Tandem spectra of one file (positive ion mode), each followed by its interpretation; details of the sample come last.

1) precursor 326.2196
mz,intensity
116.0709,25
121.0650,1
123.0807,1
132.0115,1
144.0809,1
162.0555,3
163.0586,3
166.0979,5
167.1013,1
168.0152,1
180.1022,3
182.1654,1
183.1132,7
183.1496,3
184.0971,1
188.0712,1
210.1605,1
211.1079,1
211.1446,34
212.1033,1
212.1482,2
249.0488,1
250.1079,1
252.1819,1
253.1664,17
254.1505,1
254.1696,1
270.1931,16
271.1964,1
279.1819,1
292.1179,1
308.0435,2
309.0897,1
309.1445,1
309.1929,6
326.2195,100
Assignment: Losses from the precursor: NH3 to 309.1929. Low-mass fragments fit 116.0709 C5H10NO2+. No formula scored well. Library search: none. Observed at 2.1 min.

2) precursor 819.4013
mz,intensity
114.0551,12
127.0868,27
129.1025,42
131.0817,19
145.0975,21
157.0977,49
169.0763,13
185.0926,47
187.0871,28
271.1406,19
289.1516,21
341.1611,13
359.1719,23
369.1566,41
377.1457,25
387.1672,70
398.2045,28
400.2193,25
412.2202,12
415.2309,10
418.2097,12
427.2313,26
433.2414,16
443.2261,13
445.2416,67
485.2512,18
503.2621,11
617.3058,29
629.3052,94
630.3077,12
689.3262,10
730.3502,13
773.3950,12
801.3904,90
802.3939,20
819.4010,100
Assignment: Losses from the precursor: H2O to 801.3904, CH2O2 to 773.3950. Low-mass fragments fit 131.0817 C5H11N2O2+, 129.1025 C6H13N2O+, 127.0868 C6H11N2O+, 114.0551 C5H8NO2+. No formula scored well. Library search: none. Observed at 2.2 min.

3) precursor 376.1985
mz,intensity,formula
114.0552,12,C5H8NO2+
127.0868,100,C6H11N2O+
128.0903,4,
130.0654,6,C9H8N+
132.0810,4,
134.0448,12,C4H8NO4+
144.0810,3,
145.0764,3,
145.0975,88,C6H13N2O2+
146.1008,4,
159.0920,42,C10H11N2+
160.0949,3,
166.0980,4,
172.1004,5,
172.1084,25,C7H14N3O2+
173.0927,4,
187.0870,53,C11H11N2O+
188.0900,3,
197.1290,6,C10H17N2O2+
199.2350,3,
200.1033,92,C8H14N3O3+
201.1067,3,
201.1237,4,
204.1136,55,C11H14N3O+
205.1169,4,
264.0312,6,
272.1400,3,
313.1662,6,C17H21N4O2+
313.9882,3,
331.1770,54,C17H23N4O3+
332.1801,8,
341.1613,5,C18H21N4O3+
358.1881,75,C18H24N5O3+
359.1713,8,C18H23N4O4+
359.1916,7,
376.1996,20,precursor
Assignment: Ion C18H26N5O4+, likely [M+H]+ of C18H25N5O4; structure open. Estimated probability 0.73. Observed at 1.4 min.
Chance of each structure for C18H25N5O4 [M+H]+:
CC(C)(NC(=O)C(N)CO)C(=O)NC(Cc1c[nH]c2ccccc12)C(N)=O (in silico), p=5%
CC(N)C(=O)NC(C(=O)NC(Cc1c[nH]c2ccccc12)C(N)=O)C(C)O (in silico), p=5%
other, p=90%

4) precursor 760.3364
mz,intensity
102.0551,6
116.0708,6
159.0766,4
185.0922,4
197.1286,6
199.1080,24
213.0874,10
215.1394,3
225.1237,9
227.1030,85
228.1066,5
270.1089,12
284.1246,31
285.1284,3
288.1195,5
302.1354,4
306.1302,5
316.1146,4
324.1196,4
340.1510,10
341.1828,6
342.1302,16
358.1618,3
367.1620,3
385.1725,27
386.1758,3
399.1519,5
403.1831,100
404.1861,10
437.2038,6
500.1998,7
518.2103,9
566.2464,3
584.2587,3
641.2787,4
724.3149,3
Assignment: Low-mass fragments fit 116.0708 C5H10NO2+, 102.0551 C4H8NO2+. No formula scored well. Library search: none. Observed at 1.8 min.

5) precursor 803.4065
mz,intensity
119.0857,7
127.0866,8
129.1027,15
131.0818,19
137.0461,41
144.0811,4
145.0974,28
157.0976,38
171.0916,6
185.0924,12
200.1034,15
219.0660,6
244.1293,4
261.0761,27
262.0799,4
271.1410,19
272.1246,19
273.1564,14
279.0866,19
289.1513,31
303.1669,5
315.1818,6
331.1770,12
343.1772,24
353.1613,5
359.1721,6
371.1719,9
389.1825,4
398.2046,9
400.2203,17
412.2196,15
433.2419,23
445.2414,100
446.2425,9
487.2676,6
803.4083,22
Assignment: Low-mass fragments fit 171.0916 C11H11N2+, 145.0974 C6H13N2O2+, 129.1027 C6H13N2O+, 119.0857 C9H11+. No formula scored well. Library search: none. Observed at 2.6 min.

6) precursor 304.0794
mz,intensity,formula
111.1169,1,
115.9934,1,
123.0806,2,C8H11O+
126.0506,1,
129.1024,7,
130.0505,2,
130.0867,1,
136.0759,8,C8H10NO+
137.0793,6,
141.0161,30,C4H6NaO4+
148.0605,4,C5H10NO4+
157.0976,1,
158.0581,12,C8H9NNaO+
162.0922,1,
169.0860,2,C9H13O3+
180.1022,3,C10H14NO2+
198.1008,1,
204.0635,41,C9H11NNaO3+
234.1329,2,
240.0185,4,
242.0929,2,
258.0288,2,
259.1447,3,
261.1242,7,
261.1452,3,
262.1275,41,
263.0354,1,
263.1299,6,
265.1151,1,
268.1078,2,
281.0457,1,
285.0981,1,
286.1199,2,
287.0686,3,
287.1397,19,
304.0797,100,precursor
Assignment: Ion formula probably C13H15NNaO6+. Estimated probability 0.50. Observed at 1.5 min.

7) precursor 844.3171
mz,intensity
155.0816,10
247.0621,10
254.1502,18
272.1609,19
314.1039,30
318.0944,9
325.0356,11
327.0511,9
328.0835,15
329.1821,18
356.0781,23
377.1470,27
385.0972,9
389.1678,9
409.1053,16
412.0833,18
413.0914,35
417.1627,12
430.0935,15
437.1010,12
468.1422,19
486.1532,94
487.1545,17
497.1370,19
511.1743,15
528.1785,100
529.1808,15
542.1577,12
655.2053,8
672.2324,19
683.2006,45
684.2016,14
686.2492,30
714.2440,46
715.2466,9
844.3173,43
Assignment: Low-mass fragments fit 155.0816 C7H11N2O2+. No formula scored well. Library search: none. Observed at 2.3 min.

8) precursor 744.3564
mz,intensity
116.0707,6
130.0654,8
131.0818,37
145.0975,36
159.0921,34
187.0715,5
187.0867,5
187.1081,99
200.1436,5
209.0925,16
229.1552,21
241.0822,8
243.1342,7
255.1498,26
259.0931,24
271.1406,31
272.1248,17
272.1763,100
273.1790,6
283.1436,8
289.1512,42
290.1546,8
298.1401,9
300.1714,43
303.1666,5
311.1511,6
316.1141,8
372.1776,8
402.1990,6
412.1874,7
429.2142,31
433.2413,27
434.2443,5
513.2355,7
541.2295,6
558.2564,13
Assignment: Low-mass fragments fit 159.0921 C10H11N2+, 130.0654 C9H8N+, 116.0707 C5H10NO2+. No formula scored well. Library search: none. Observed at 2.7 min.

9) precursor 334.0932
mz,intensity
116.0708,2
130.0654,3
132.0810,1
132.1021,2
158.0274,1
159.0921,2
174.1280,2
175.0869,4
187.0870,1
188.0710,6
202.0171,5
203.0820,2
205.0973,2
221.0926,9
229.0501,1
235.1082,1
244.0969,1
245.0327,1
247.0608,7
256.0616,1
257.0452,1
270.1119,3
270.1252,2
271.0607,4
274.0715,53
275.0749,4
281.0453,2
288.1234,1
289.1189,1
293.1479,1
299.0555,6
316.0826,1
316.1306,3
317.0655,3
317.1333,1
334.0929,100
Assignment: Losses from the precursor: H2O + NH3 to 299.0555, C2H4O2 to 274.0715. Low-mass fragments fit 130.0654 C9H8N+. No formula scored well. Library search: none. Observed at 2.7 min.

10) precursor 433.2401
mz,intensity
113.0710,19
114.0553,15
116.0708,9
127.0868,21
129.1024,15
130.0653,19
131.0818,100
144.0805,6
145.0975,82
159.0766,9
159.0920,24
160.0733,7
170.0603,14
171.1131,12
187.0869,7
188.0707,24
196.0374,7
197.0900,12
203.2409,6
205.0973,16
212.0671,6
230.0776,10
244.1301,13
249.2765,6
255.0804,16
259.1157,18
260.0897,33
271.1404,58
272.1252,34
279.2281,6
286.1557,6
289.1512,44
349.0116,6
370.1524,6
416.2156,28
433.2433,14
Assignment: Low-mass fragments fit 159.0920 C10H11N2+, 159.0766 C6H11N2O3+, 144.0805 C10H10N+, 130.0653 C9H8N+, 129.1024 C6H13N2O+, 127.0868 C6H11N2O+, 116.0708 C5H10NO2+, 114.0553 C5H8NO2+, 113.0710 C5H9N2O+. Tentative formulas, best first: C17H33N6O7+ 0.47. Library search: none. Observed at 1.9 min.

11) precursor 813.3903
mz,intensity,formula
136.0620,2,
209.0536,2,
227.0799,2,
307.1386,2,
337.1129,6,
364.1148,1,
365.1436,2,
391.2083,2,
392.1925,2,
399.1653,5,
404.1338,3,
406.1711,5,
409.2190,2,
414.7174,1,
419.2021,2,
420.1863,23,
421.1901,3,
421.2171,2,
422.9412,2,
437.2126,93,
438.2162,11,
439.2279,5,
455.2242,3,
467.3576,2,
532.5427,2,
567.0087,2,
580.2867,16,
581.2899,3,
625.3079,2,
641.3030,3,
750.3571,5,C34H49N9NaO9+
767.3819,20,C34H52N10NaO9+
768.3848,5,
783.3194,2,
785.3939,4,C34H54N10NaO10+
813.3875,100,precursor
Assignment: Ion formula probably C35H54N10NaO11+. Another ion of the same compound would help confirm this. Estimated probability 0.75. Observed at 1.8 min.

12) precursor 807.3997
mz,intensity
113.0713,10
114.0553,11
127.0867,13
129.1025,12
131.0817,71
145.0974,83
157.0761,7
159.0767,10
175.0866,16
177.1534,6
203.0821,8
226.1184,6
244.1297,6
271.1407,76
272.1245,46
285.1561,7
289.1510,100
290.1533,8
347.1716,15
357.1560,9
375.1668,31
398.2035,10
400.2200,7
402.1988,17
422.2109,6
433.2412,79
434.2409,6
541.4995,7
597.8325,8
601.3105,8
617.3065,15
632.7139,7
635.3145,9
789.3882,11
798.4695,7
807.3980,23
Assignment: Losses from the precursor: H2O to 789.3882. Low-mass fragments fit 157.0761 C10H9N2+, 131.0817 C5H11N2O2+, 129.1025 C6H13N2O+, 127.0867 C6H11N2O+, 114.0553 C5H8NO2+, 113.0713 C5H9N2O+. No formula scored well. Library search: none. Observed at 1.5 min.

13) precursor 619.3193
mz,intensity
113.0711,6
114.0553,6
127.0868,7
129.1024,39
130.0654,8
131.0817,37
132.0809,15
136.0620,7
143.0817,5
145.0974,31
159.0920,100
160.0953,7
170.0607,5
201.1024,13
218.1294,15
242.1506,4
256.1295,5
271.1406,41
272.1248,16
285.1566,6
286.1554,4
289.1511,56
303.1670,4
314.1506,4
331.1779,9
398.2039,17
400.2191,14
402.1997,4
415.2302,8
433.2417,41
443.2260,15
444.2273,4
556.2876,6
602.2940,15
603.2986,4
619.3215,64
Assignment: Losses from the precursor: NH3 to 602.2940. Low-mass fragments fit 159.0920 C10H11N2+, 145.0974 C6H13N2O2+, 132.0809 C9H10N+, 131.0817 C5H11N2O2+, 130.0654 C9H8N+, 129.1024 C6H13N2O+, 127.0868 C6H11N2O+, 114.0553 C5H8NO2+, 113.0711 C5H9N2O+. Tentative formulas, best first: C27H47N4O12+ 0.17. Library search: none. Observed at 1.8 min.

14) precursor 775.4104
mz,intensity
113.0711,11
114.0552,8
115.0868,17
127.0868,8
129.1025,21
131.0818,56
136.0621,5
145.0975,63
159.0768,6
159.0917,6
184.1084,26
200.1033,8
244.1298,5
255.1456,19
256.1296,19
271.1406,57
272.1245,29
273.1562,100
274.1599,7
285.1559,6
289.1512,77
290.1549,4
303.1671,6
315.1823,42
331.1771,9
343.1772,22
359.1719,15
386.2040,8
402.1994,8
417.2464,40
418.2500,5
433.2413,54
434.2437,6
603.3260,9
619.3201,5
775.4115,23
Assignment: Low-mass fragments fit 159.0917 C10H11N2+, 131.0818 C5H11N2O2+, 129.1025 C6H13N2O+, 127.0868 C6H11N2O+, 115.0868 C5H11N2O+, 114.0552 C5H8NO2+, 113.0711 C5H9N2O+. No formula scored well. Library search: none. Observed at 1.9 min.

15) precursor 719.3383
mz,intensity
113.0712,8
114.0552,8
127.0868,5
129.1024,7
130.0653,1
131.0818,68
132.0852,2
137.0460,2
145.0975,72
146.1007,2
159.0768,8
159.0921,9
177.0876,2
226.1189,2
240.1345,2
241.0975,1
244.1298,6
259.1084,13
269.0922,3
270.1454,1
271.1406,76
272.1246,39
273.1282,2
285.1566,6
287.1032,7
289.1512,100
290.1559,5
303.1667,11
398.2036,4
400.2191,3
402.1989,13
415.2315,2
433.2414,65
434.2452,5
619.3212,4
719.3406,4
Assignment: Low-mass fragments fit 159.0921 C10H11N2+, 131.0818 C5H11N2O2+, 129.1024 C6H13N2O+, 127.0868 C6H11N2O+, 114.0552 C5H8NO2+, 113.0712 C5H9N2O+. Tentative formulas, best first: C36H51N2O13+ 0.11. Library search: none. Observed at 2.6 min.

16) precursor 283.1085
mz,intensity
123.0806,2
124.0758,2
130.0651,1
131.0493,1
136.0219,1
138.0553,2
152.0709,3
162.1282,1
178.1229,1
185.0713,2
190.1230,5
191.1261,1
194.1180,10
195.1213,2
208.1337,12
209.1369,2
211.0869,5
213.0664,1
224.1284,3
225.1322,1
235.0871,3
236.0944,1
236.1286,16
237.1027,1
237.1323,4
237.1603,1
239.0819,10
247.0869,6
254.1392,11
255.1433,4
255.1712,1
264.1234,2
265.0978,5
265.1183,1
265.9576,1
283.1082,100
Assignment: Ion C16H15N2O3+, likely [M+H]+ of C16H14N2O3; structure open. Observed at 2.7 min.

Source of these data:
Organism or sample type: Streptomyces sp.
Acquired on: Q Exactive
Time: 14 days
Medium: ISP-2 agar
Material: culture extract
Extract: methanol
Method: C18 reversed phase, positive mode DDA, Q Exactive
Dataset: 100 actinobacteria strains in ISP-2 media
